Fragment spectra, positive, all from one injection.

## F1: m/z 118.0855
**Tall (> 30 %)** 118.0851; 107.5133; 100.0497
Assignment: Tentative composition C5H12NO2+. This scan alone may not settle the call. Observed at 0.8 min.

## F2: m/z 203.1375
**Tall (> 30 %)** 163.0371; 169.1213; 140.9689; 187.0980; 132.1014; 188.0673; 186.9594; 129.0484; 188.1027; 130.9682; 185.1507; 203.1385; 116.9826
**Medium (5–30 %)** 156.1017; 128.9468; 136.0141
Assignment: Ion formula C9H19N2O3+; adduct and structure open. This scan alone may not settle the call. Some main peaks are unassigned, so the spectrum may be mixed. Observed at 0.9 min.

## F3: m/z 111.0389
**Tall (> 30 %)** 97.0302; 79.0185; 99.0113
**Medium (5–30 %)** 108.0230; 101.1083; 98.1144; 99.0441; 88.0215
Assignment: Not annotated. Observed at 0.9 min.

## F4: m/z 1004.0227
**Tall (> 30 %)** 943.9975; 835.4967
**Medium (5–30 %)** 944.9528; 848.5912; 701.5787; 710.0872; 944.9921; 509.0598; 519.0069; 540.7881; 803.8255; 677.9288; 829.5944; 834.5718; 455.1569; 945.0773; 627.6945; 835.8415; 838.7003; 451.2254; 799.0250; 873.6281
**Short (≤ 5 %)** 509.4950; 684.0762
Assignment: Mass differences fit C3H9N to 944.9528, C2H4O2 to 943.9975. Observed at 1.0 min.

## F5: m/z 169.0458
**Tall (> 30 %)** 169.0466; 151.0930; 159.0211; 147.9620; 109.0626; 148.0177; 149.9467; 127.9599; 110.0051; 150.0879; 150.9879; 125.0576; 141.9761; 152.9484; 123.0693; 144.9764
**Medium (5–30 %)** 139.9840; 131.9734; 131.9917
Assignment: Tentative composition C6H10NaO4+. Another ion of the same compound would help confirm this. Some main peaks are unassigned, so the spectrum may be mixed. Observed at 1.2 min.

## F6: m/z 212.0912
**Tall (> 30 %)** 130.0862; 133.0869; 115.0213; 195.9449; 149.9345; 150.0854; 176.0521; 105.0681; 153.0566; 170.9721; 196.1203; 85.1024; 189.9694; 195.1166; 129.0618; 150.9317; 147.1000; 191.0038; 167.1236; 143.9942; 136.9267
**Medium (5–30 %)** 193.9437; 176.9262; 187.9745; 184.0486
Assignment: Tentative composition C10H14NO4+. Another ion of the same compound would help confirm this. Some main peaks are unassigned, so the spectrum may be mixed. Observed at 1.2 min.

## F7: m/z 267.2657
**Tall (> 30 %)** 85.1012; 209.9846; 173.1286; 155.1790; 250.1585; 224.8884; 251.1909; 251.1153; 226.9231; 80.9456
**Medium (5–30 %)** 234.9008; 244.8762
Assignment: By mass alone: 155.1790 C11H23+. Observed at 1.6 min.

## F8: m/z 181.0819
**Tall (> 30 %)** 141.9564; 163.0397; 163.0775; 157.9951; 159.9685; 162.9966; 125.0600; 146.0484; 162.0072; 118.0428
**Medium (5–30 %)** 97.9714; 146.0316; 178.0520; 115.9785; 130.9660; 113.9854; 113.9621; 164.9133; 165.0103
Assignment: Tentative composition C8H14NaO3+. Another ion of the same compound would help confirm this. Some main peaks are unassigned, so the spectrum may be mixed. Observed at 1.9 min.

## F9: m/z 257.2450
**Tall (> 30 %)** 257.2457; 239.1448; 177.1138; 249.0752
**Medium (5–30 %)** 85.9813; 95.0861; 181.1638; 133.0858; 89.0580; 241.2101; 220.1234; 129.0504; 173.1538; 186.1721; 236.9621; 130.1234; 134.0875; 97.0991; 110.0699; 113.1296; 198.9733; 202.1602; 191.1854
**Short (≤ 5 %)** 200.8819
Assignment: Tentative composition C16H33O2+. This scan alone may not settle the call. Some main peaks are unassigned, so the spectrum may be mixed. Observed at 1.9 min.

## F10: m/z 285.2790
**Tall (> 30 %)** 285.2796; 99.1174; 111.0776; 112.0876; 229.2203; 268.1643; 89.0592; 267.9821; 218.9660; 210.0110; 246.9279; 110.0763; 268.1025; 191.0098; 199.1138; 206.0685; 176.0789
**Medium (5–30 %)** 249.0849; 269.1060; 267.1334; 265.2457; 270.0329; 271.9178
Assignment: Tentative composition C18H37O2+. Some main peaks are unassigned, so the spectrum may be mixed. Observed at 2.0 min.

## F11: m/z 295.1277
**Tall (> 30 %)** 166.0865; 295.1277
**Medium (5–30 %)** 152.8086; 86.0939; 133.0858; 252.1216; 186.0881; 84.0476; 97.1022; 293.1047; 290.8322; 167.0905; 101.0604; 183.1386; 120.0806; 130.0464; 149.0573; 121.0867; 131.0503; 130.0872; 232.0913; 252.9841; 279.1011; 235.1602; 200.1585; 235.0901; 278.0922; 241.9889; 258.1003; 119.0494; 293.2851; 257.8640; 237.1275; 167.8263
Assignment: Tentatively Glutamylphenylalanine, NC(CCC(=O)NC(Cc1ccccc1)C(=O)O)C(=O)O (C14H18N2O5, [M+H]+). Observed at 2.1 min.

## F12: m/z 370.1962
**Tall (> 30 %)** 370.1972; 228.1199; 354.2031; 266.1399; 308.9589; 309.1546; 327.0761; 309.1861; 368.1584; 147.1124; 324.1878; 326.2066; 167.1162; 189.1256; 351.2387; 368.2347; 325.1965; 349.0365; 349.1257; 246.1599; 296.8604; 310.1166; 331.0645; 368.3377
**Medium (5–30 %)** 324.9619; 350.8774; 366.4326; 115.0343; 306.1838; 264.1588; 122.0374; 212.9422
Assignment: Mass differences fit CO2 to 326.2066, C8H13NO5 to 167.1162. Ranked ion formulas (unconfirmed): C17H28N3O6+ (51% of fragment height). Observed at 2.3 min.

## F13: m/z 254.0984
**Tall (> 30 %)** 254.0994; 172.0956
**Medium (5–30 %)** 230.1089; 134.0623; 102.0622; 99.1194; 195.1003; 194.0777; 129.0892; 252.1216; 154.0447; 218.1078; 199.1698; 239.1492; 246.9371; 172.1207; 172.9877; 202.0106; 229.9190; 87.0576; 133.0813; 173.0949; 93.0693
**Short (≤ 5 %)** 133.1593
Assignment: Tentative composition C10H17NNaO5+. Another ion of the same compound would help confirm this. Some main peaks are unassigned, so the spectrum may be mixed. Observed at 2.3 min.

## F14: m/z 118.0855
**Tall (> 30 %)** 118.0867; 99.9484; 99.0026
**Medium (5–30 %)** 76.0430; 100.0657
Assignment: Tentative composition C5H12NO2+. This scan alone may not settle the call. Observed at 2.3 min.

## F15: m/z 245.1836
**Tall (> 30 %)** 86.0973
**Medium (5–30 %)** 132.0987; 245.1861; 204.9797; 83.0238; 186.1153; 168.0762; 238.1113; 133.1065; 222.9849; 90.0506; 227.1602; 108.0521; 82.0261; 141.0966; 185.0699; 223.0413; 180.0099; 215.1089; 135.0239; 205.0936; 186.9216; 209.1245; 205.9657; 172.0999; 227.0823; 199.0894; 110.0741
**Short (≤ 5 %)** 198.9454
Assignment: Ion formula C12H25N2O3+; adduct and structure open. This scan alone may not settle the call. Some main peaks are unassigned, so the spectrum may be mixed. Observed at 2.3 min.

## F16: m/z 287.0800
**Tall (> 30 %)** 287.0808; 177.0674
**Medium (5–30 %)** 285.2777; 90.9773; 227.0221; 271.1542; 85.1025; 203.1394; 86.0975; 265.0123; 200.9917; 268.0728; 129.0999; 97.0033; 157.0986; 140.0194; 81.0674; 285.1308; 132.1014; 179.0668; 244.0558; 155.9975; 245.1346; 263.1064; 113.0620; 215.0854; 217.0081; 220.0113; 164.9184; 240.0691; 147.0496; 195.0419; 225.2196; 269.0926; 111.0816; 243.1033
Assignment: By mass alone: 111.0816 C7H11O+, 86.0975 C5H12N+, 85.1025 C6H13+. Observed at 2.4 min.

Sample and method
Species: Homo sapiens
Mass spectrometer: maXis
Run details: method: C18 positive ESI, maXis Q-TOF; material: skin swab, Arm; treatment: personal products before study; clinical group: healthy; time: week 0
Dataset: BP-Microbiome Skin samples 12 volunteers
